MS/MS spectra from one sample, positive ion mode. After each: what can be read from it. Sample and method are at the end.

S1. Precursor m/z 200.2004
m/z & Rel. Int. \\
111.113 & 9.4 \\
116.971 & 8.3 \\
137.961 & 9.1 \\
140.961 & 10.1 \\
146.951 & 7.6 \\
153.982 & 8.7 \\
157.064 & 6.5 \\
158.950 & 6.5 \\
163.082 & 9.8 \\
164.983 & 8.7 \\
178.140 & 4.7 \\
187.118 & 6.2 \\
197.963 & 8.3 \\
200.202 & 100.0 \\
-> Ion formula probably C12H26NO+. A better scan would help confirm this. It comes off at 310 s.

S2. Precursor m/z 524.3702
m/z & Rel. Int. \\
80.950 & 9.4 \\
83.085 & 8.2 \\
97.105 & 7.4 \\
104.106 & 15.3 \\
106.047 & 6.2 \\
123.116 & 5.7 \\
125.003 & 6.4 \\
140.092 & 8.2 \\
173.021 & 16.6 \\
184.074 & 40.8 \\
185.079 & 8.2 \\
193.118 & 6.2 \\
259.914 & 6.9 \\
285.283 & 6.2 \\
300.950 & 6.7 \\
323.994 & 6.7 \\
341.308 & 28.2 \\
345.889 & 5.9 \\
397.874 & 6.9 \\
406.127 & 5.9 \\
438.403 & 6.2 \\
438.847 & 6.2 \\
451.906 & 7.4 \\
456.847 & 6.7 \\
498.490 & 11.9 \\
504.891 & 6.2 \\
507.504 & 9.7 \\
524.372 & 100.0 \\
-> Ion formula probably C26H55NO7P+. It comes off at 311 s.

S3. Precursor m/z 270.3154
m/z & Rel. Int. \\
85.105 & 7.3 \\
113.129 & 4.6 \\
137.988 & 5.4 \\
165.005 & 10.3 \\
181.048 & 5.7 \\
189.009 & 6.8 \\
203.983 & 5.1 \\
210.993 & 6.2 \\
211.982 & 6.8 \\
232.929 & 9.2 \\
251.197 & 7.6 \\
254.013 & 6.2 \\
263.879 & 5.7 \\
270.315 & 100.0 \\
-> Ion formula probably C18H40N+. It comes off at 316 s.

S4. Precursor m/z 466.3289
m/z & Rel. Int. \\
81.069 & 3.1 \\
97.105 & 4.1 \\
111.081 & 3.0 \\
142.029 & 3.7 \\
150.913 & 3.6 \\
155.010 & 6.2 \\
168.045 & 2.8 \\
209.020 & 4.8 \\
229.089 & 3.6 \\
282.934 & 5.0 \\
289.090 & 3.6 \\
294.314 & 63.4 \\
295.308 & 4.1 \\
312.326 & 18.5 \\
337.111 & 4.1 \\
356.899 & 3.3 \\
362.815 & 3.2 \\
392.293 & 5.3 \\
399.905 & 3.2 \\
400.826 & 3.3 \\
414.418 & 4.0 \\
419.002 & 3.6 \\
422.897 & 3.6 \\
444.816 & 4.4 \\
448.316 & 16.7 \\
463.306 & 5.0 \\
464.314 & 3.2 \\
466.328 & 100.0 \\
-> Composition C23H49NO6P+; not identified further. It comes off at 316 s.

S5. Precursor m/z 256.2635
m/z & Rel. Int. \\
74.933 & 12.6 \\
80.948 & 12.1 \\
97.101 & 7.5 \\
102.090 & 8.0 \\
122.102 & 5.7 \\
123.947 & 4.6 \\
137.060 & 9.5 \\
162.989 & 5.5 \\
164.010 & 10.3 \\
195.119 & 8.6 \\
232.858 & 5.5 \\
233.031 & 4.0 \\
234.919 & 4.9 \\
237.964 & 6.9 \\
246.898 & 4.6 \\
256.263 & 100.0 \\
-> Ion formula probably C16H34NO+. A better scan would help confirm this. It comes off at 366 s.

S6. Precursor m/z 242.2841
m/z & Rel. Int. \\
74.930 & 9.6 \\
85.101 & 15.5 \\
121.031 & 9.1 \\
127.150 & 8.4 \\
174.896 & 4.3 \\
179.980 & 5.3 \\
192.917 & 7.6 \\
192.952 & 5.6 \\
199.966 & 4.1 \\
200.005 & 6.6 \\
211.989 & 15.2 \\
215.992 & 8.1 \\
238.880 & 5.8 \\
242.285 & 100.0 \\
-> Composition C16H36N+; not identified further. It comes off at 416 s.

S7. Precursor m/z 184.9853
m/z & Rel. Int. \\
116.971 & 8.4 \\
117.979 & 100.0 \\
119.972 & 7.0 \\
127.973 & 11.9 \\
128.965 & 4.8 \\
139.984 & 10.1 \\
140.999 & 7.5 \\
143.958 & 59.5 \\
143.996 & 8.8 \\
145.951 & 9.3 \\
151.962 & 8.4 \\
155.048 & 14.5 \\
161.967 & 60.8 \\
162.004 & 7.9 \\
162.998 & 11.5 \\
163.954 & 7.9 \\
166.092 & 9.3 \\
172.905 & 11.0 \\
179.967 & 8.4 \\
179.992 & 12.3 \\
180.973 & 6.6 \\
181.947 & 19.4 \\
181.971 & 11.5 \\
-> Reads as inorganic or metal-containing ion. Confidence 0.80. It comes off at 435 s.

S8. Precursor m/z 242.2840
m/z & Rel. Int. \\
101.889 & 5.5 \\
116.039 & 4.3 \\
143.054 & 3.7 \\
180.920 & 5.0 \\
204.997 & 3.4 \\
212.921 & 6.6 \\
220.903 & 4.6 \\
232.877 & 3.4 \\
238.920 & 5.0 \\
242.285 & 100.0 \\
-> Ion formula probably C16H36N+. It comes off at 452 s.

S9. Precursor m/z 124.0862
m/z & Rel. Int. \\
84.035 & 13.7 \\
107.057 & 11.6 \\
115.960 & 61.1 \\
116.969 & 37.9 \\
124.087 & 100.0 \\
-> Ion formula probably C6H10N3+. A better scan would help confirm this. It comes off at 455 s.

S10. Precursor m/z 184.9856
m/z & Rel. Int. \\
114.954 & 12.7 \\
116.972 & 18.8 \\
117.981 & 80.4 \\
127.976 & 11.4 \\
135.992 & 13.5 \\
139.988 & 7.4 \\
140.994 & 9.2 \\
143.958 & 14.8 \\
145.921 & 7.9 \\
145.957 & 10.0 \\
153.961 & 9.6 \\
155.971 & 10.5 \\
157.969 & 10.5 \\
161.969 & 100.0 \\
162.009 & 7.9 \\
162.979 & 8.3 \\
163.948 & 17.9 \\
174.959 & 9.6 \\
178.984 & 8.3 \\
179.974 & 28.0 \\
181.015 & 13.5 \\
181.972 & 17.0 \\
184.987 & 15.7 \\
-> Reads as inorganic or metal-containing ion. Confidence 0.80. It comes off at 456 s.

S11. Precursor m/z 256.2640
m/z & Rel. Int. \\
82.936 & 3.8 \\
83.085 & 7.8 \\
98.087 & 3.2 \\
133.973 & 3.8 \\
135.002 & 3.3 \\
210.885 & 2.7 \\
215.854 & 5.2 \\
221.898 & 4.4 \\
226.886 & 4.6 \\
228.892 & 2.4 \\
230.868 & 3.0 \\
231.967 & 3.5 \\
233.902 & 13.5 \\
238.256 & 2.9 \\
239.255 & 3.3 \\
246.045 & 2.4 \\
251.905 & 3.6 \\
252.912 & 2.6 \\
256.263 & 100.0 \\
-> Ion formula probably C16H34NO+. It comes off at 470 s.

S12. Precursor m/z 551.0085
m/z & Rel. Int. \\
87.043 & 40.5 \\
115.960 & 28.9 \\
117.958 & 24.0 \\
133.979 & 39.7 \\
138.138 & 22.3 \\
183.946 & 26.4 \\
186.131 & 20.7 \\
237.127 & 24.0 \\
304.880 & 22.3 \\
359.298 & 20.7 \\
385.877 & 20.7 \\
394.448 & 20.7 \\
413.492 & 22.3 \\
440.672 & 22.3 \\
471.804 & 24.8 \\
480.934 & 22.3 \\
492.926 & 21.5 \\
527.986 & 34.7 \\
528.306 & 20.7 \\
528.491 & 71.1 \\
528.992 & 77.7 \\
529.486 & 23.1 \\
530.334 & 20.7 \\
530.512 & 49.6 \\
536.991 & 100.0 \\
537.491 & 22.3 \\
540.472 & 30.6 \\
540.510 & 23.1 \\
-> Not annotated. It comes off at 475 s.

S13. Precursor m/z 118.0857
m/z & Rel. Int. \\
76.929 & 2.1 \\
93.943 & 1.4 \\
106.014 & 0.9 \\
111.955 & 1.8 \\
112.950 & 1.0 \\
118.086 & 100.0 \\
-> Ion formula probably C5H12NO2+. It comes off at 482 s.

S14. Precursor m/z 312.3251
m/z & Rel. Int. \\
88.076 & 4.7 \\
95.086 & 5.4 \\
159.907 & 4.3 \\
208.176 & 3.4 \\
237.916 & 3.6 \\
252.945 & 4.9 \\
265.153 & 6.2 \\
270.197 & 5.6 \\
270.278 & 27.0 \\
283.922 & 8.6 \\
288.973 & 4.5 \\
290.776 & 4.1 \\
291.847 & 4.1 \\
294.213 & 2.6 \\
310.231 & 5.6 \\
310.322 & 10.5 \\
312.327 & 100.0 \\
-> Ion formula probably C20H42NO+. A better scan would help confirm this. It comes off at 502 s.

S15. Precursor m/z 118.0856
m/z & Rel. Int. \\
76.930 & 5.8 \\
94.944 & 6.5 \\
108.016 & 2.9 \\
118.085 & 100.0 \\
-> Ion formula probably C5H12NO2+. A better scan would help confirm this. It comes off at 514 s.

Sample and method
Source: Mus musculus
Acquired on: maXis
Study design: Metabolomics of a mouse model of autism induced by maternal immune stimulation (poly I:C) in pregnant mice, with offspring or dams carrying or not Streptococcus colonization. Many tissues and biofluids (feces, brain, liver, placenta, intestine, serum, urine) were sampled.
Material: fluid
Treatment: poly I:C, Streptococcus
Dataset: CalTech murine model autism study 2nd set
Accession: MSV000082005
